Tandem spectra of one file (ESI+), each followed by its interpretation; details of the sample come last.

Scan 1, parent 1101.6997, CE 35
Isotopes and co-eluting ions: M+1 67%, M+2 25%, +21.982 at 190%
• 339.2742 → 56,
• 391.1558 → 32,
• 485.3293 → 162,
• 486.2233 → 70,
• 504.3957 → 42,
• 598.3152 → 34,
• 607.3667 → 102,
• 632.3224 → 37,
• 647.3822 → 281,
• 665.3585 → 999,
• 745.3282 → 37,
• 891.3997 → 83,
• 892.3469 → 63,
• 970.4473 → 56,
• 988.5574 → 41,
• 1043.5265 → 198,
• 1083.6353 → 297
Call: Tentatively Aureobasidin A, CCC(C)C1NC(=O)C2CCCN2C(=O)C(Cc2ccccc2)N(C)C(=O)C(Cc2ccccc2)NC(=O)C(C(C)C)N(C)C(=O)C(C(C)CC)OC(=O)C(C(C)(C)O)N(C)C(=O)C(CC(C)C)NC(=O)C(C(C)C)N(C)C1=O or a related isomer (C60H92N8O11, [M+H]+). Elutes at 3123 s.
Candidates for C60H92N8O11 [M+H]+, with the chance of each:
  56% Aureobasidin A, CCC(C)C1NC(=O)C2CCCN2C(=O)C(Cc2ccccc2)N(C)C(=O)C(Cc2ccccc2)NC(=O)C(C(C)C)N(C)C(=O)C(C(C)CC)OC(=O)C(C(C)(C)O)N(C)C(=O)C(CC(C)C)NC(=O)C(C(C)C)N(C)C1=O
  44% other

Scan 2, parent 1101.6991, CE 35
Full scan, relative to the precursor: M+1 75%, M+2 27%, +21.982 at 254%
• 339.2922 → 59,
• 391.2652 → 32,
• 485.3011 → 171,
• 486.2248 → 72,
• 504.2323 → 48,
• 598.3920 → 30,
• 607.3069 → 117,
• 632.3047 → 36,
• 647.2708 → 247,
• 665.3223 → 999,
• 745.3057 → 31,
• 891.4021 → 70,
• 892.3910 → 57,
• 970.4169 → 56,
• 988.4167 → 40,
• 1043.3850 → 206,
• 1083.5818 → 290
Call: Tentatively Aureobasidin A, CCC(C)C1NC(=O)C2CCCN2C(=O)C(Cc2ccccc2)N(C)C(=O)C(Cc2ccccc2)NC(=O)C(C(C)C)N(C)C(=O)C(C(C)CC)OC(=O)C(C(C)(C)O)N(C)C(=O)C(CC(C)C)NC(=O)C(C(C)C)N(C)C1=O or a related isomer (C60H92N8O11, [M+H]+). This scan alone may not settle the call. Elutes at 3125 s.
Candidates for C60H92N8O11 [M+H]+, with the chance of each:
  57% Aureobasidin A, CCC(C)C1NC(=O)C2CCCN2C(=O)C(Cc2ccccc2)N(C)C(=O)C(Cc2ccccc2)NC(=O)C(C(C)C)N(C)C(=O)C(C(C)CC)OC(=O)C(C(C)(C)O)N(C)C(=O)C(CC(C)C)NC(=O)C(C(C)C)N(C)C1=O
  43% other

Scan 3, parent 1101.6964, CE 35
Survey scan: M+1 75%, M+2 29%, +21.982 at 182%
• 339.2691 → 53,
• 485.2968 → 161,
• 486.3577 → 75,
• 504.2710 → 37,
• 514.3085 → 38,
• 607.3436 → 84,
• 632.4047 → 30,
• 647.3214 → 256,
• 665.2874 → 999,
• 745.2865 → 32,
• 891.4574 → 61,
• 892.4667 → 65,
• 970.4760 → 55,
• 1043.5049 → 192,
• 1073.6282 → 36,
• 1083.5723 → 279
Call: Tentatively Aureobasidin A, CCC(C)C1NC(=O)C2CCCN2C(=O)C(Cc2ccccc2)N(C)C(=O)C(Cc2ccccc2)NC(=O)C(C(C)C)N(C)C(=O)C(C(C)CC)OC(=O)C(C(C)(C)O)N(C)C(=O)C(CC(C)C)NC(=O)C(C(C)C)N(C)C1=O or a related isomer (C60H92N8O11, [M+H]+). Elutes at 3135 s.
Peak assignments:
  891.4574 C45H63N8O11+

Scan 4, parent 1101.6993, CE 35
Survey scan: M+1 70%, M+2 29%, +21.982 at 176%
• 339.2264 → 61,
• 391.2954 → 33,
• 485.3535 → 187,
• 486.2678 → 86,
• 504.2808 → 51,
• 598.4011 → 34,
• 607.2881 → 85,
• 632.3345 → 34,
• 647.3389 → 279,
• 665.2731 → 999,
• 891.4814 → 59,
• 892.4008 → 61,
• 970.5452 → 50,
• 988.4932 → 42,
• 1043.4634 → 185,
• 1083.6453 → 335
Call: Tentatively Aureobasidin A, CCC(C)C1NC(=O)C2CCCN2C(=O)C(Cc2ccccc2)N(C)C(=O)C(Cc2ccccc2)NC(=O)C(C(C)C)N(C)C(=O)C(C(C)CC)OC(=O)C(C(C)(C)O)N(C)C(=O)C(CC(C)C)NC(=O)C(C(C)C)N(C)C1=O or a related isomer (C60H92N8O11, [M+H]+). Elutes at 3142 s.
Peak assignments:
  891.4814 C47H67N6O11+
  970.5452 C54H76N5O11+
Candidates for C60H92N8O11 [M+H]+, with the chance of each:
  56% Aureobasidin A, CCC(C)C1NC(=O)C2CCCN2C(=O)C(Cc2ccccc2)N(C)C(=O)C(Cc2ccccc2)NC(=O)C(C(C)C)N(C)C(=O)C(C(C)CC)OC(=O)C(C(C)(C)O)N(C)C(=O)C(CC(C)C)NC(=O)C(C(C)C)N(C)C1=O
  44% other

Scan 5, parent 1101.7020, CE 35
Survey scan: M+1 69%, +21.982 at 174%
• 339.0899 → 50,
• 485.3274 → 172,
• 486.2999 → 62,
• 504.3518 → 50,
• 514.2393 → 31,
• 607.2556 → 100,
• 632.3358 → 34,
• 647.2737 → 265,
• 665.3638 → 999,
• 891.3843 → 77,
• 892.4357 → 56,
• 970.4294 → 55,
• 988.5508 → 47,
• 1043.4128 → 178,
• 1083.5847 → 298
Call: Tentatively Aureobasidin A, CCC(C)C1NC(=O)C2CCCN2C(=O)C(Cc2ccccc2)N(C)C(=O)C(Cc2ccccc2)NC(=O)C(C(C)C)N(C)C(=O)C(C(C)CC)OC(=O)C(C(C)(C)O)N(C)C(=O)C(CC(C)C)NC(=O)C(C(C)C)N(C)C1=O or a related isomer (C60H92N8O11, [M+H]+). Elutes at 3145 s.

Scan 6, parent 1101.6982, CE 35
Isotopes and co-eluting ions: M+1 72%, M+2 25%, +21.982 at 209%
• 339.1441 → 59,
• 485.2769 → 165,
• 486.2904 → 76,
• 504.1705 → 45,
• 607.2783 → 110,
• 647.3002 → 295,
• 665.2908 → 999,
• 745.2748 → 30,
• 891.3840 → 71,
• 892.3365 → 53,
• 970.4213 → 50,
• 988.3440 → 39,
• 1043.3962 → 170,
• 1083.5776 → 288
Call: Tentatively Aureobasidin A, CCC(C)C1NC(=O)C2CCCN2C(=O)C(Cc2ccccc2)N(C)C(=O)C(Cc2ccccc2)NC(=O)C(C(C)C)N(C)C(=O)C(C(C)CC)OC(=O)C(C(C)(C)O)N(C)C(=O)C(CC(C)C)NC(=O)C(C(C)C)N(C)C1=O or a related isomer (C60H92N8O11, [M+H]+). Elutes at 3149 s.
Candidates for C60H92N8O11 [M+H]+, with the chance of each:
  57% Aureobasidin A, CCC(C)C1NC(=O)C2CCCN2C(=O)C(Cc2ccccc2)N(C)C(=O)C(Cc2ccccc2)NC(=O)C(C(C)C)N(C)C(=O)C(C(C)CC)OC(=O)C(C(C)(C)O)N(C)C(=O)C(CC(C)C)NC(=O)C(C(C)C)N(C)C1=O
  43% other

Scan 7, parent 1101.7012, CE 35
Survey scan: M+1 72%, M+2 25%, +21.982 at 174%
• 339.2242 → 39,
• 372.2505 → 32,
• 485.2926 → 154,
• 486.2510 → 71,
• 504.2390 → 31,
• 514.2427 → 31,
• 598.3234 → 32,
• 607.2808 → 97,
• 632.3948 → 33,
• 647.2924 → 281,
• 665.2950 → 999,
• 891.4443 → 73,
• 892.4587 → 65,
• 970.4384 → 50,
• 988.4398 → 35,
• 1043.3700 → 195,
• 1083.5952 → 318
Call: Tentatively Aureobasidin A, CCC(C)C1NC(=O)C2CCCN2C(=O)C(Cc2ccccc2)N(C)C(=O)C(Cc2ccccc2)NC(=O)C(C(C)C)N(C)C(=O)C(C(C)CC)OC(=O)C(C(C)(C)O)N(C)C(=O)C(CC(C)C)NC(=O)C(C(C)C)N(C)C1=O or a related isomer (C60H92N8O11, [M+H]+). Elutes at 3160 s.
Candidates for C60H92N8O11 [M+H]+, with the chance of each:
  56% Aureobasidin A, CCC(C)C1NC(=O)C2CCCN2C(=O)C(Cc2ccccc2)N(C)C(=O)C(Cc2ccccc2)NC(=O)C(C(C)C)N(C)C(=O)C(C(C)CC)OC(=O)C(C(C)(C)O)N(C)C(=O)C(CC(C)C)NC(=O)C(C(C)C)N(C)C1=O
  44% other

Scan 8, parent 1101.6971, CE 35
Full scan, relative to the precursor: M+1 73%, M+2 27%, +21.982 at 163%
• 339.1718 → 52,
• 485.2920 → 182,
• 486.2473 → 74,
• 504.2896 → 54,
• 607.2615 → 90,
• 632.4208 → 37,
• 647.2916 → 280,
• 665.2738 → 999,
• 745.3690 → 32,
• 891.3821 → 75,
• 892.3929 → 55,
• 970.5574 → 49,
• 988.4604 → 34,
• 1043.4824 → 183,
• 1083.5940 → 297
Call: Tentatively Aureobasidin A, CCC(C)C1NC(=O)C2CCCN2C(=O)C(Cc2ccccc2)N(C)C(=O)C(Cc2ccccc2)NC(=O)C(C(C)C)N(C)C(=O)C(C(C)CC)OC(=O)C(C(C)(C)O)N(C)C(=O)C(CC(C)C)NC(=O)C(C(C)C)N(C)C1=O or a related isomer (C60H92N8O11, [M+H]+). Elutes at 3164 s.
Candidates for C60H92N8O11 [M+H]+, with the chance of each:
  56% Aureobasidin A, CCC(C)C1NC(=O)C2CCCN2C(=O)C(Cc2ccccc2)N(C)C(=O)C(Cc2ccccc2)NC(=O)C(C(C)C)N(C)C(=O)C(C(C)CC)OC(=O)C(C(C)(C)O)N(C)C(=O)C(CC(C)C)NC(=O)C(C(C)C)N(C)C1=O
  44% other

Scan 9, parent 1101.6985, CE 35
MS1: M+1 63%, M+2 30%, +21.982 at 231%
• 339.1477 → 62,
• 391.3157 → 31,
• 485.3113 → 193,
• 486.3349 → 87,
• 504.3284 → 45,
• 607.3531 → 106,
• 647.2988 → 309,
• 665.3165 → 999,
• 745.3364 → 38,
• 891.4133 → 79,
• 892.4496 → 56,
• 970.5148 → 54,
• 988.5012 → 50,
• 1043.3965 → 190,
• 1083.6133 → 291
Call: Tentatively Aureobasidin A, CCC(C)C1NC(=O)C2CCCN2C(=O)C(Cc2ccccc2)N(C)C(=O)C(Cc2ccccc2)NC(=O)C(C(C)C)N(C)C(=O)C(C(C)CC)OC(=O)C(C(C)(C)O)N(C)C(=O)C(CC(C)C)NC(=O)C(C(C)C)N(C)C1=O or a related isomer (C60H92N8O11, [M+H]+). Elutes at 3170 s.
Candidates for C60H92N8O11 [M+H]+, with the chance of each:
  56% Aureobasidin A, CCC(C)C1NC(=O)C2CCCN2C(=O)C(Cc2ccccc2)N(C)C(=O)C(Cc2ccccc2)NC(=O)C(C(C)C)N(C)C(=O)C(C(C)CC)OC(=O)C(C(C)(C)O)N(C)C(=O)C(CC(C)C)NC(=O)C(C(C)C)N(C)C1=O
  44% other

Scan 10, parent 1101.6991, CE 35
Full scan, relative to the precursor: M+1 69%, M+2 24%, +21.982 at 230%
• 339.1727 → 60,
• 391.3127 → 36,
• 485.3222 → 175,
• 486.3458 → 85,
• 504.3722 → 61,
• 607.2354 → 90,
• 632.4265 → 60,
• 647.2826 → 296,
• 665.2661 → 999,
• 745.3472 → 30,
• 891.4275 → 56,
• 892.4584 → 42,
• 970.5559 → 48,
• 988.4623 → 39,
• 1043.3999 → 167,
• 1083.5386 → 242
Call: Tentatively Aureobasidin A, CCC(C)C1NC(=O)C2CCCN2C(=O)C(Cc2ccccc2)N(C)C(=O)C(Cc2ccccc2)NC(=O)C(C(C)C)N(C)C(=O)C(C(C)CC)OC(=O)C(C(C)(C)O)N(C)C(=O)C(CC(C)C)NC(=O)C(C(C)C)N(C)C1=O or a related isomer (C60H92N8O11, [M+H]+). This scan alone may not settle the call. Elutes at 3183 s.
Candidates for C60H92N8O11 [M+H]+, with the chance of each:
  52% Aureobasidin A, CCC(C)C1NC(=O)C2CCCN2C(=O)C(Cc2ccccc2)N(C)C(=O)C(Cc2ccccc2)NC(=O)C(C(C)C)N(C)C(=O)C(C(C)CC)OC(=O)C(C(C)(C)O)N(C)C(=O)C(CC(C)C)NC(=O)C(C(C)C)N(C)C1=O
  48% other

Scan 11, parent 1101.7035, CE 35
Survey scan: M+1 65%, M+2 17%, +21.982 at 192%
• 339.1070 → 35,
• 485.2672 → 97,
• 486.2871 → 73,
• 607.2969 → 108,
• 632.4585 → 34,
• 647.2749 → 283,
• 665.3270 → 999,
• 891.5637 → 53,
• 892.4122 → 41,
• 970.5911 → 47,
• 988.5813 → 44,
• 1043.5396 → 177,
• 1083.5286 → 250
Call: Tentatively Aureobasidin A, CCC(C)C1NC(=O)C2CCCN2C(=O)C(Cc2ccccc2)N(C)C(=O)C(Cc2ccccc2)NC(=O)C(C(C)C)N(C)C(=O)C(C(C)CC)OC(=O)C(C(C)(C)O)N(C)C(=O)C(CC(C)C)NC(=O)C(C(C)C)N(C)C1=O or a related isomer (C60H92N8O11, [M+H]+). This scan alone may not settle the call. Elutes at 3186 s.
Peak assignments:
  970.5911 C55H80N5O10+
Candidates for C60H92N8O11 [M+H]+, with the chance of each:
  52% Aureobasidin A, CCC(C)C1NC(=O)C2CCCN2C(=O)C(Cc2ccccc2)N(C)C(=O)C(Cc2ccccc2)NC(=O)C(C(C)C)N(C)C(=O)C(C(C)CC)OC(=O)C(C(C)(C)O)N(C)C(=O)C(CC(C)C)NC(=O)C(C(C)C)N(C)C1=O
  48% other

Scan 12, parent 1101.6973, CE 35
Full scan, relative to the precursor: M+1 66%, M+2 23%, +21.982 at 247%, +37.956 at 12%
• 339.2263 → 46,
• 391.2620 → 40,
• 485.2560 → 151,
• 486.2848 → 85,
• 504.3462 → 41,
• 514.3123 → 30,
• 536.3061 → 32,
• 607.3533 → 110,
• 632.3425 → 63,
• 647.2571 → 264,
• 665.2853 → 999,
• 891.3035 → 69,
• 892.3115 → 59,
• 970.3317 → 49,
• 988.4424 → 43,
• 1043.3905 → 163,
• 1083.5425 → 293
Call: Tentatively Aureobasidin A, CCC(C)C1NC(=O)C2CCCN2C(=O)C(Cc2ccccc2)N(C)C(=O)C(Cc2ccccc2)NC(=O)C(C(C)C)N(C)C(=O)C(C(C)CC)OC(=O)C(C(C)(C)O)N(C)C(=O)C(CC(C)C)NC(=O)C(C(C)C)N(C)C1=O or a related isomer (C60H92N8O11, [M+H]+). Elutes at 3192 s.
Candidates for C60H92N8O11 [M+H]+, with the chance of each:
  56% Aureobasidin A, CCC(C)C1NC(=O)C2CCCN2C(=O)C(Cc2ccccc2)N(C)C(=O)C(Cc2ccccc2)NC(=O)C(C(C)C)N(C)C(=O)C(C(C)CC)OC(=O)C(C(C)(C)O)N(C)C(=O)C(CC(C)C)NC(=O)C(C(C)C)N(C)C1=O
  3% CCC(C)C1OC(=O)C(C(C)(C)O)N(C)C(=O)C(CC(C)C)NC(=O)C(C(C)C)N(C)C(=O)C(CC(C)C)NC(=O)C2CCCN2C(=O)C(Cc2ccccc2)N(C)C(=O)C(Cc2ccccc2)NC(=O)C(C(C)C)N(C)C1=O
  41% other

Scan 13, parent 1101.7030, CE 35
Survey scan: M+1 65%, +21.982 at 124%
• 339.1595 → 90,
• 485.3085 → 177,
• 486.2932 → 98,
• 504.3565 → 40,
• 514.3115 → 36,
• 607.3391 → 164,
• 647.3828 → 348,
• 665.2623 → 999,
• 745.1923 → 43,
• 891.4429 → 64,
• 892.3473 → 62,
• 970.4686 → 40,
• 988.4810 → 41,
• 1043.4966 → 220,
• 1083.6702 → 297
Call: Tentatively Aureobasidin A, CCC(C)C1NC(=O)C2CCCN2C(=O)C(Cc2ccccc2)N(C)C(=O)C(Cc2ccccc2)NC(=O)C(C(C)C)N(C)C(=O)C(C(C)CC)OC(=O)C(C(C)(C)O)N(C)C(=O)C(CC(C)C)NC(=O)C(C(C)C)N(C)C1=O or a related isomer (C60H92N8O11, [M+H]+). This scan alone may not settle the call. Elutes at 3195 s.
Candidates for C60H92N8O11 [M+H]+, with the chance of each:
  52% Aureobasidin A, CCC(C)C1NC(=O)C2CCCN2C(=O)C(Cc2ccccc2)N(C)C(=O)C(Cc2ccccc2)NC(=O)C(C(C)C)N(C)C(=O)C(C(C)CC)OC(=O)C(C(C)(C)O)N(C)C(=O)C(CC(C)C)NC(=O)C(C(C)C)N(C)C1=O
  48% other

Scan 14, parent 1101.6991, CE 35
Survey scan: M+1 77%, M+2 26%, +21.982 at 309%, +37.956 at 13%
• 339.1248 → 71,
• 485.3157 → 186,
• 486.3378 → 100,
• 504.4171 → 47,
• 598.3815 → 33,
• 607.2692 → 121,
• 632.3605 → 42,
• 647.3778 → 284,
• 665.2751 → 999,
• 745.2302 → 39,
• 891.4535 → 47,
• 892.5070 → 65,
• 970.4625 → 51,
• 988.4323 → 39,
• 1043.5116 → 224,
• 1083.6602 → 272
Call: Tentatively Aureobasidin A, CCC(C)C1NC(=O)C2CCCN2C(=O)C(Cc2ccccc2)N(C)C(=O)C(Cc2ccccc2)NC(=O)C(C(C)C)N(C)C(=O)C(C(C)CC)OC(=O)C(C(C)(C)O)N(C)C(=O)C(CC(C)C)NC(=O)C(C(C)C)N(C)C1=O or a related isomer (C60H92N8O11, [M+H]+). This scan alone may not settle the call. Elutes at 3198 s.
Peak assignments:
  891.4535 C45H63N8O11+
  892.5070 C48H70N5O11+
Candidates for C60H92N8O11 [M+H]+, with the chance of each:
  52% Aureobasidin A, CCC(C)C1NC(=O)C2CCCN2C(=O)C(Cc2ccccc2)N(C)C(=O)C(Cc2ccccc2)NC(=O)C(C(C)C)N(C)C(=O)C(C(C)CC)OC(=O)C(C(C)(C)O)N(C)C(=O)C(CC(C)C)NC(=O)C(C(C)C)N(C)C1=O
  48% other

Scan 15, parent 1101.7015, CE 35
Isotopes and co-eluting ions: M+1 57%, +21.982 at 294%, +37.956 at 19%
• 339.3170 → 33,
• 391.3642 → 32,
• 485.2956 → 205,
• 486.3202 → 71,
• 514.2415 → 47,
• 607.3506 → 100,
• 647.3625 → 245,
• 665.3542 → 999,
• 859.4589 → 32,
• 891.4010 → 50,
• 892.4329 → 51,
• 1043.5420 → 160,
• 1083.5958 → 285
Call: Tentatively Aureobasidin A, CCC(C)C1NC(=O)C2CCCN2C(=O)C(Cc2ccccc2)N(C)C(=O)C(Cc2ccccc2)NC(=O)C(C(C)C)N(C)C(=O)C(C(C)CC)OC(=O)C(C(C)(C)O)N(C)C(=O)C(CC(C)C)NC(=O)C(C(C)C)N(C)C1=O or a related isomer (C60H92N8O11, [M+H]+). This scan alone may not settle the call. Elutes at 3221 s.
Candidates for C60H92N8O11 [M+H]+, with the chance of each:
  52% Aureobasidin A, CCC(C)C1NC(=O)C2CCCN2C(=O)C(Cc2ccccc2)N(C)C(=O)C(Cc2ccccc2)NC(=O)C(C(C)C)N(C)C(=O)C(C(C)CC)OC(=O)C(C(C)(C)O)N(C)C(=O)C(CC(C)C)NC(=O)C(C(C)C)N(C)C1=O
  9% CCC(C)C1OC(=O)C(C(C)(C)O)N(C)C(=O)C(CC(C)C)NC(=O)C(C(C)C)N(C)C(=O)C(CC(C)C)NC(=O)C2CCCN2C(=O)C(Cc2ccccc2)N(C)C(=O)C(Cc2ccccc2)NC(=O)C(C(C)C)N(C)C1=O
  5% CCC(C)C1NC(=O)C2CCCN2C(=O)C(Cc2ccccc2)N(C)C(=O)C(Cc2ccccc2)NC(=O)C(C(C)C)N(C)C(=O)C(C(C)CC)OC(=O)C(C(O)CC)N(C)C(=O)C(CC(C)C)NC(=O)C(C(C)C)N(C)C1=O
  4% CCC(C)C1N=C(O)C2CCCN2C(=O)C(C(O)c2ccccc2)N(C)C(=O)C(Cc2ccccc2)N=C(O)C(C(C)C)N(C)C(=O)C(C(C)CC)OC(=O)C(C(C)C)N(C)C(=O)C(CC(C)C)N=C(O)C(C(C)C)N(C)C1=O
  3% CCC(C)C1NC(=O)C2CCCN2C(=O)C(Cc2ccccc2)N(C)C(=O)C(Cc2ccccc2)NC(=O)C(C(C)C)N(C)C(=O)C(C(C)CC)OC(=O)C(C(C)(C)O)N(C)C(=O)C(C(C)CC)NC(=O)C(C(C)C)N(C)C1=O
  27% other

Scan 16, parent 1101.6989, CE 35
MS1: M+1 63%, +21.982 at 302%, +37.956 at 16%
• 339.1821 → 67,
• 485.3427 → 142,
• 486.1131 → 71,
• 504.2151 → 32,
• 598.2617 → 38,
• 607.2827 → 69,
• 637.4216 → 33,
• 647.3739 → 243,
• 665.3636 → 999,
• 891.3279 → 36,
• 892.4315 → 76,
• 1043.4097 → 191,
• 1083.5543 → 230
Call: Tentatively Aureobasidin A, CCC(C)C1NC(=O)C2CCCN2C(=O)C(Cc2ccccc2)N(C)C(=O)C(Cc2ccccc2)NC(=O)C(C(C)C)N(C)C(=O)C(C(C)CC)OC(=O)C(C(C)(C)O)N(C)C(=O)C(CC(C)C)NC(=O)C(C(C)C)N(C)C1=O or a related isomer (C60H92N8O11, [M+H]+). This scan alone may not settle the call. Elutes at 3224 s.
Candidates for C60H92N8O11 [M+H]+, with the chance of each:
  52% Aureobasidin A, CCC(C)C1NC(=O)C2CCCN2C(=O)C(Cc2ccccc2)N(C)C(=O)C(Cc2ccccc2)NC(=O)C(C(C)C)N(C)C(=O)C(C(C)CC)OC(=O)C(C(C)(C)O)N(C)C(=O)C(CC(C)C)NC(=O)C(C(C)C)N(C)C1=O
  9% CCC(C)C1OC(=O)C(C(C)(C)O)N(C)C(=O)C(CC(C)C)NC(=O)C(C(C)C)N(C)C(=O)C(CC(C)C)NC(=O)C2CCCN2C(=O)C(Cc2ccccc2)N(C)C(=O)C(Cc2ccccc2)NC(=O)C(C(C)C)N(C)C1=O
  5% CCC(C)C1NC(=O)C2CCCN2C(=O)C(Cc2ccccc2)N(C)C(=O)C(Cc2ccccc2)NC(=O)C(C(C)C)N(C)C(=O)C(C(C)CC)OC(=O)C(C(O)CC)N(C)C(=O)C(CC(C)C)NC(=O)C(C(C)C)N(C)C1=O
  4% CCC(C)C1N=C(O)C2CCCN2C(=O)C(C(O)c2ccccc2)N(C)C(=O)C(Cc2ccccc2)N=C(O)C(C(C)C)N(C)C(=O)C(C(C)CC)OC(=O)C(C(C)C)N(C)C(=O)C(CC(C)C)N=C(O)C(C(C)C)N(C)C1=O
  3% CCC(C)C1NC(=O)C2CCCN2C(=O)C(Cc2ccccc2)N(C)C(=O)C(Cc2ccccc2)NC(=O)C(C(C)C)N(C)C(=O)C(C(C)CC)OC(=O)C(C(C)(C)O)N(C)C(=O)C(C(C)CC)NC(=O)C(C(C)C)N(C)C1=O
  27% other

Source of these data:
Organism listed for the study: Eucommia ulmoides
Instrument: LTQ-FT (Thermo Fisher Scientific)
This injection: isolate: KDRI2022_SE33_EU0001; tissue: leaf; organism: Eucommia ulmoides
Title: Eucommia ulmoides leaf metabolite analysis
Accession: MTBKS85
